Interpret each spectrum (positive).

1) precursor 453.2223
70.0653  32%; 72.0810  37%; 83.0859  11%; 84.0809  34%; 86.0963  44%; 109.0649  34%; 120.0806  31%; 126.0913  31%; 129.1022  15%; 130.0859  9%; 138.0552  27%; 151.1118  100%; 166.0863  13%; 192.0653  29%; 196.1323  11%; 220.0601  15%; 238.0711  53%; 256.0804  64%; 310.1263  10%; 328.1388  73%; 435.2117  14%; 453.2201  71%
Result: Neutral losses: H2O to 435.2117. Candidate ion formulas, none certain: C22H33N2O8+ (score 0.74, explains 97%). The first would be C22H32N2O8 as [M+H]+. Under C22H33N2O8+: main product ions: 435.2117 C22H31N2O7+, 328.1388 C15H22NO7+, 256.0804 C11H14NO6+, 238.0711 C11H12NO5+, 220.0601 C11H10NO4+, 196.1323 C11H18NO2+, 192.0653 C10H10NO3+, 166.0863 C9H12NO2+, 151.1118 C10H15O+, 138.0552 C7H8NO2+, 130.0859 C6H12NO2+, 129.1022 C6H13N2O+, 126.0913 C7H12NO+, 120.0806 C8H10N+, 109.0649 C7H9O+, 86.0963 C5H12N+, 84.0809 C5H10N+, 83.0859 C6H11+, 72.0810 C4H10N+, 70.0653 C4H8N+. Retention 2.6 min.

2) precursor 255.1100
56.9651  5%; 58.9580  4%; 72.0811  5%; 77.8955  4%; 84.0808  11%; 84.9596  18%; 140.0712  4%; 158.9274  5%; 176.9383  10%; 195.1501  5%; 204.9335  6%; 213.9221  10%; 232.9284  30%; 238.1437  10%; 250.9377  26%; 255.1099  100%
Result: Ion formula C13H16N2NaO2+; adduct and structure open. This ion alone may not settle the call. Retention 2.7 min.

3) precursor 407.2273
70.0655  25% C4H8N+; 72.0811  14% C4H10N+; 75.1009  4%; 84.0808  17% C5H10N+; 86.0965  100% C5H12N+; 91.0277  3%; 95.0857  4%; 116.9671  4%; 120.0809  16% C8H10N+; 129.1017  8% C6H13N2O+; 131.1183  8% C6H15N2O+; 132.1024  6% C6H14NO2+; 136.0740  3%; 166.0863  9% C9H12NO2+; 225.1237  6% C11H17N2O3+ (C9H14N2O2 lost); 242.1496  17% C11H20N3O3+ (C9H11NO2 lost); 248.1030  4%; 276.1359  6%; 277.1202  5%
Result: [M+H]+ of C20H30N4O5; a weak lead is Leu-Gln-Phe, CC(C)CC(N)C(=O)NC(CCC(N)=O)C(=O)NC(Cc1ccccc1)C(=O)O or something close to it. Likely class: Polypeptides. Estimated probability 0.52. Retention 2.8 min.
Candidates for C20H30N4O5 [M+H]+, with the chance of each: 0.30 Ile-Gln-Phe, CCC(C)C(N)C(=O)NC(CCC(N)=O)C(=O)NC(Cc1ccccc1)C(=O)O | 0.11 Leu-Gln-Phe, CC(C)CC(N)C(=O)NC(CCC(N)=O)C(=O)NC(Cc1ccccc1)C(=O)O | 0.59 something else

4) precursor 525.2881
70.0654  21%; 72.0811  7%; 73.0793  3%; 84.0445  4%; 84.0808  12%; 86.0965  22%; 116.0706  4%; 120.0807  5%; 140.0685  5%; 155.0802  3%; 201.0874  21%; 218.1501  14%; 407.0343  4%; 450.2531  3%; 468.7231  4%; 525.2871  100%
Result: By mass alone: 120.0807 C8H10N+, 116.0706 C5H10NO2+, 86.0965 C5H12N+, 84.0808 C5H10N+, 84.0445 C4H6NO+, 72.0811 C4H10N+, 70.0654 C4H8N+. Often a marker: 120.0807 (phenylalanine immonium), 86.0965 (leucine or isoleucine immonium), 84.0808 (lysine or pipecolate immonium); isomers are possible. Retention 2.9 min.

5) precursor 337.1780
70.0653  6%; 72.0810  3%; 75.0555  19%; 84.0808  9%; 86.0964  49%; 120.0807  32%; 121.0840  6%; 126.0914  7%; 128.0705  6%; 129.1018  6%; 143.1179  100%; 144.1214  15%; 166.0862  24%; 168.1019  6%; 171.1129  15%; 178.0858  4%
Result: By mass alone: 171.1129 C8H15N2O2+, 143.1179 C7H15N2O+, 128.0705 C6H10NO2+, 126.0914 C7H12NO+, 120.0807 C8H10N+, 86.0964 C5H12N+, 84.0808 C5H10N+, 75.0555 C2H7N2O+, 70.0653 C4H8N+. Often a marker: 120.0807 (phenylalanine immonium), 86.0964 (leucine or isoleucine immonium); isomers are possible. Candidate ion formulas, none certain: C14H29N2O5S+ (score 0.20, explains 86%). Retention 2.9 min.

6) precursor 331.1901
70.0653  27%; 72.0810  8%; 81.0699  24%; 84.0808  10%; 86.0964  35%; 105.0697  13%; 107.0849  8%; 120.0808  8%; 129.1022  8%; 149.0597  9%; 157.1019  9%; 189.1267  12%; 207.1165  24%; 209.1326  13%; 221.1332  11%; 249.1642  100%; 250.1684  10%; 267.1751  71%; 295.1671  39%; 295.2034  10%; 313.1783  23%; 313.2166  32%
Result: Neutral losses: CH2O2 + H2O to 267.1751. By mass alone: 157.1019 C12H13+, 129.1022 C6H13N2O+, 120.0808 C8H10N+, 107.0849 C8H11+, 105.0697 C8H9+, 86.0964 C5H12N+, 84.0808 C5H10N+, 81.0699 C6H9+, 72.0810 C4H10N+, 70.0653 C4H8N+. Often a marker: 86.0964 (leucine or isoleucine immonium), 70.0653 (proline immonium); isomers are possible. Retention 2.9 min.

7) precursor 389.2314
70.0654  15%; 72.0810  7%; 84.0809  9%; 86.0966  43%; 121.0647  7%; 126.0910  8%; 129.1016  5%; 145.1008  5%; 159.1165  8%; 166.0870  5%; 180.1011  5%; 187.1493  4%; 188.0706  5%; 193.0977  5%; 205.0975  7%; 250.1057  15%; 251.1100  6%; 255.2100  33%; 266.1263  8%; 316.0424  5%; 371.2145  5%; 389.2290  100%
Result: By mass alone: 166.0870 C9H12NO2+, 159.1165 C12H15+, 145.1008 C11H13+, 86.0966 C5H12N+, 84.0809 C5H10N+, 72.0810 C4H10N+, 70.0654 C4H8N+. Often a marker: 86.0966 (leucine or isoleucine immonium), 84.0809 (lysine or pipecolate immonium), 70.0654 (proline immonium); isomers are possible. Retention 3.0 min.

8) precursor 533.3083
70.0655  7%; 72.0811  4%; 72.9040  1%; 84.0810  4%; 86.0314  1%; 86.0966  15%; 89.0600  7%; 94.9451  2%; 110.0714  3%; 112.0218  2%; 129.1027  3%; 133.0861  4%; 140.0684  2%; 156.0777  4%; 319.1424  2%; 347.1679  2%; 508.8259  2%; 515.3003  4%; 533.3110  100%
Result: Neutral losses: H2O to 515.3003. By mass alone: 133.0861 C6H13O3+, 129.1027 C6H13N2O+, 89.0600 C4H9O2+, 86.0966 C5H12N+, 84.0810 C5H10N+, 72.0811 C4H10N+, 70.0655 C4H8N+. Often a marker: 133.0861 (polyethylene glycol unit), 89.0600 (polyethylene glycol unit), 86.0966 (leucine or isoleucine immonium); isomers are possible. Retention 3.0 min.

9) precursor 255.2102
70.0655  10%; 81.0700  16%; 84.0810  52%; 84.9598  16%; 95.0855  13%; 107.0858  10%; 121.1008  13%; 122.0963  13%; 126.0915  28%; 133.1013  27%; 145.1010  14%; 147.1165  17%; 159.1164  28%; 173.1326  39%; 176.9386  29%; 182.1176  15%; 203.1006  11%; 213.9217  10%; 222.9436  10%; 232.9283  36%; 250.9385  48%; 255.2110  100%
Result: By mass alone: 173.1326 C13H17+, 159.1164 C12H15+, 147.1165 C11H15+, 145.1010 C11H13+, 133.1013 C10H13+, 121.1008 C9H13+, 107.0858 C8H11+, 95.0855 C7H11+, 81.0700 C6H9+. Retention 3.0 min.

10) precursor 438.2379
70.0653  17% C4H8N+; 72.0811  42% C4H10N+; 84.0809  8% C5H10N+; 86.0965  41% C5H12N+; 116.0704  6% C5H10NO2+; 120.0806  20% C8H10N+; 129.1019  5% C6H13N2O+; 140.0683  5%; 147.0440  100% C9H7O2+; 151.0758  4%; 162.9615  4%; 180.1017  5% C10H14NO2+; 203.1188  6% C12H15N2O+; 204.1017  99% C12H14NO2+; 218.1176  5% C13H16NO2+; 221.1289  15% C12H17N2O2+; 274.1911  16% C16H24N3O+ (C9H8O3 lost); 275.1752  19% C16H23N2O2+ (C9H9NO2 lost); 292.2013  77% C16H26N3O2+ (C9H6O2 lost); 346.9249  4%; 421.2072  4%; 438.2398  69% precursor
Result: [M+H]+ of C25H31N3O4; best candidate, uncertain: Dicoumaroyl Spermidine, O=C(C=Cc1ccc(O)cc1)NCCCCNCCCNC(=O)C=Cc1ccc(O)cc1. Estimated probability 0.51. Retention 3.1 min.
Candidates for C25H31N3O4 [M+H]+, with the chance of each: 0.51 Dicoumaroyl Spermidine, O=C(C=Cc1ccc(O)cc1)NCCCCNCCCNC(=O)C=Cc1ccc(O)cc1 | 0.09 O=C1CC(c2ccc(O)cc2)NCCCN(C(=O)C=Cc2ccc(O)cc2)CCCCN1 | 0.03 O=C1CC(c2ccc(O)cc2)NCCCCN(C(=O)C=Cc2ccc(O)cc2)CCCN1 (in silico) | 0.37 something else

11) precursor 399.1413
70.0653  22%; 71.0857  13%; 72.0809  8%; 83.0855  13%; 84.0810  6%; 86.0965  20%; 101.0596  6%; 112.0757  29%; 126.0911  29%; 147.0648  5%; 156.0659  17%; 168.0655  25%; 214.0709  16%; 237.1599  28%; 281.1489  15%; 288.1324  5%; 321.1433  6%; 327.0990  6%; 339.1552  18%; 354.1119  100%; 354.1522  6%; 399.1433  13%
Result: By mass alone: 168.0655 C8H10NO3+, 156.0659 C7H10NO3+, 112.0757 C6H10NO+, 86.0965 C5H12N+, 84.0810 C5H10N+, 83.0855 C6H11+, 72.0809 C4H10N+, 71.0857 C5H11+, 70.0653 C4H8N+. Often a marker: 86.0965 (leucine or isoleucine immonium), 70.0653 (proline immonium); isomers are possible. Retention 3.1 min.

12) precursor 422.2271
70.0654  21% C4H8N+; 72.0810  7% C4H10N+; 74.0603  9% C3H8NO+; 86.0966  23% C5H12N+; 120.0807  7% C8H10N+; 126.0914  15% C7H12NO+; 150.0912  14% C9H12NO+; 168.1019  47% C9H14NO2+; 178.0862  8% C10H12NO2+; 194.1049  17% C10H14N2O2+•; 196.0964  7% C10H14NO3+; 235.1078  21% C12H15N2O3+ (C9H17NO3 lost); 238.0381  9%; 253.1185  8% C12H17N2O4+ (C9H15NO2 lost); 256.0479  8%; 275.1748  8% C16H23N2O2+ (C5H9NO4 lost); 297.1440  23% C14H21N2O5+ (C7H11NO lost); 303.1689  27% C17H23N2O3+ (C4H9NO3 lost); 321.1815  30% C17H25N2O4+ (C4H7NO2 lost); 381.1337  32%; 398.1106  7%; 422.2273  100% precursor
Result: Best ion formula, uncertain: C21H32N3O6+. A better scan would help confirm this. Estimated probability 0.74. Retention 3.1 min.

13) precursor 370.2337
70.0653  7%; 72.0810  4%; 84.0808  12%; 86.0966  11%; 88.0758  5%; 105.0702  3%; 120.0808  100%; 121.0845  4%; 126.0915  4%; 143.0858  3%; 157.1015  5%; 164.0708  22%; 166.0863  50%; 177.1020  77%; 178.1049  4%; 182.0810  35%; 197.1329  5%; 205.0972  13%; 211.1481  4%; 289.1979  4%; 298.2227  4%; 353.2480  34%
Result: By mass alone: 157.1015 C12H13+, 120.0808 C8H10N+, 88.0758 C4H10NO+, 86.0966 C5H12N+, 84.0808 C5H10N+, 70.0653 C4H8N+. Often a marker: 120.0808 (phenylalanine immonium); isomers are possible. Candidate ion formulas, none certain: C18H32N3O5+ (score 0.24, explains 80%). Retention 3.1 min.

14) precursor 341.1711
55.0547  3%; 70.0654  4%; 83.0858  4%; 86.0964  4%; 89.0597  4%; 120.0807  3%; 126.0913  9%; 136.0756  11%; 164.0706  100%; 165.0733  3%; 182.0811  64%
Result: Candidate ion formulas, none certain: C16H25N2O6+ (score 0.61, explains 87%). The first would be C16H24N2O6 as [M+H]+. Under C16H25N2O6+: assigned ions: 182.0811 C9H12NO3+, 164.0706 C9H10NO2+, 136.0756 C8H10NO+, 126.0913 C7H12NO+, 89.0597 C4H9O2+, 86.0964 C5H12N+, 83.0858 C6H11+, 70.0654 C4H8N+. Retention 3.2 min.

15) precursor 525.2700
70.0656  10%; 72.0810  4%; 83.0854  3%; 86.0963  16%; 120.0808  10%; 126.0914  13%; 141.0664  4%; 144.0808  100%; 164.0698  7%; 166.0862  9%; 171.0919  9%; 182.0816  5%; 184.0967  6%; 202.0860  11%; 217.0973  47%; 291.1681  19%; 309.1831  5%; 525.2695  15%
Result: By mass alone: 171.0919 C11H11N2+, 144.0808 C10H10N+, 126.0914 C7H12NO+, 120.0808 C8H10N+, 86.0963 C5H12N+, 70.0656 C4H8N+. Often a marker: 86.0963 (leucine or isoleucine immonium); isomers are possible. Candidate ion formulas, none certain: C28H37N4O6+ (score 0.14, explains 97%). Retention 3.2 min.

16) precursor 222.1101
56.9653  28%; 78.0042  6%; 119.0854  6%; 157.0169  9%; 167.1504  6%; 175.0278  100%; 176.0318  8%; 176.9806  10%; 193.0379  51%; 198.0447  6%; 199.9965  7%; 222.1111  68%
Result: Ion formula C10H17NNaO3+; adduct and structure open. This ion alone may not settle the call. Much of the strong signal is not assigned to this ion. Retention 3.2 min.

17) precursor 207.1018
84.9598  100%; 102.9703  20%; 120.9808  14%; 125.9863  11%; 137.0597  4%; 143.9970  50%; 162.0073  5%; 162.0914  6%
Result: Probably not a sample metabolite as such: calcium adduct ion, CaC6H19N2O3+. Estimated probability 0.75. Retention 3.3 min.

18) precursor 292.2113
67.0546  18% C5H7+; 69.0702  16% C5H9+; 71.0495  35% C4H7O+; 79.0544  7% C6H7+; 81.0700  18% C6H9+; 83.0857  15% C6H11+; 87.0442  25% C4H7O2+; 95.0855  22% C7H11+ (C7H19NO5 lost); 99.0441  100% C5H7O2+ (C9H23NO3 lost); 99.0800  7% C6H11O+ (C8H19NO4 lost); 105.0696  8% C8H9+ (C6H21NO5 lost); 109.1012  13% C8H13+ (C6H17NO5 lost); 111.0805  7% C7H11O+ (C7H19NO4 lost); 115.0389  23% C5H7O3+ (C9H23NO2 lost); 117.0547  45% C5H9O3+ (C9H21NO2 lost); 119.0856  19% C9H11+ (C5H19NO5 lost); 120.0807  18%; 123.0804  20% C8H11O+ (C6H19NO4 lost); 139.0756  19% C8H11O2+ (C6H19NO3 lost); 193.1581  13% C13H21O+ (CH9NO4 lost); 221.1532  37% C14H21O2+ (H9NO3 lost); 239.1644  23% C14H23O3+ (2 H2O + NH3 lost)
Result: A weak lead: FA 14:1;O3, C14H26O5, [M+NH4]+. Estimated probability 0.71. Retention 3.4 min.

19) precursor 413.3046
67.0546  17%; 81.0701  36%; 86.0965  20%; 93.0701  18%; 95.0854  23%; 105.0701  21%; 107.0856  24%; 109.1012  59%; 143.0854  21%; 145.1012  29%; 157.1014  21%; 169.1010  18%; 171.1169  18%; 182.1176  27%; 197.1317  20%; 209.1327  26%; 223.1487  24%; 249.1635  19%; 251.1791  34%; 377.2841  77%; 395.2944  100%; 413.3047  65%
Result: Neutral losses: H2O to 395.2944, 2 H2O to 377.2841. By mass alone: 171.1169 C13H15+, 169.1010 C13H13+, 157.1014 C12H13+, 145.1012 C11H13+, 143.0854 C11H11+, 109.1012 C8H13+, 107.0856 C8H11+, 105.0701 C8H9+, 95.0854 C7H11+, 93.0701 C7H9+, 86.0965 C5H12N+, 81.0701 C6H9+, 67.0546 C5H7+. Often a marker: 86.0965 (leucine or isoleucine immonium); isomers are possible. Retention 3.4 min.

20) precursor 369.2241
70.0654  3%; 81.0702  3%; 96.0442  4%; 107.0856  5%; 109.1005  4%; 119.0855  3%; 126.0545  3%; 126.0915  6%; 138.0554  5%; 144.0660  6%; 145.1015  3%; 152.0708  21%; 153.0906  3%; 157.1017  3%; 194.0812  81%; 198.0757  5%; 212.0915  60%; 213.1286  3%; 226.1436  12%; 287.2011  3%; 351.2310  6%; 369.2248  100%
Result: By mass alone: 152.0708 C8H10NO2+, 144.0660 C6H10NO3+, 138.0554 C7H8NO2+, 126.0915 C7H12NO+, 107.0856 C8H11+. Retention 3.5 min.

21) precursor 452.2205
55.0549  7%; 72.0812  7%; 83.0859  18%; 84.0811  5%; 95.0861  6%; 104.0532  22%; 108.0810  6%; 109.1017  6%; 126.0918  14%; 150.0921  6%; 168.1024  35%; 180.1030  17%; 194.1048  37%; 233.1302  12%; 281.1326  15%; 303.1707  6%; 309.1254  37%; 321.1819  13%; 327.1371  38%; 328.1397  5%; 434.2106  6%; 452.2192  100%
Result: Neutral losses: H2O to 434.2106. By mass alone: 150.0921 C9H12NO+, 126.0918 C7H12NO+, 109.1017 C8H13+, 108.0810 C7H10N+, 95.0861 C7H11+, 84.0811 C5H10N+, 83.0859 C6H11+, 72.0812 C4H10N+, 55.0549 C4H7+. Retention 3.5 min.

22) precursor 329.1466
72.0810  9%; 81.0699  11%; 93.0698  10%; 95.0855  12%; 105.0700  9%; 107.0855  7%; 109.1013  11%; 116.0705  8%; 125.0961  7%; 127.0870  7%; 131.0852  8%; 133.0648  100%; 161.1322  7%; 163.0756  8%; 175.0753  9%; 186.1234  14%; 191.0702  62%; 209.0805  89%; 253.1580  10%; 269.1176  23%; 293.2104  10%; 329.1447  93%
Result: By mass alone: 161.1322 C12H17+, 131.0852 C10H11+, 127.0870 C6H11N2O+, 125.0961 C8H13O+, 116.0705 C5H10NO2+, 109.1013 C8H13+, 107.0855 C8H11+, 105.0700 C8H9+, 95.0855 C7H11+, 93.0698 C7H9+, 81.0699 C6H9+, 72.0810 C4H10N+. Retention 3.5 min.

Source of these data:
Source: Rattus norvegicus
MS platform: maXis
Material: feces
Method: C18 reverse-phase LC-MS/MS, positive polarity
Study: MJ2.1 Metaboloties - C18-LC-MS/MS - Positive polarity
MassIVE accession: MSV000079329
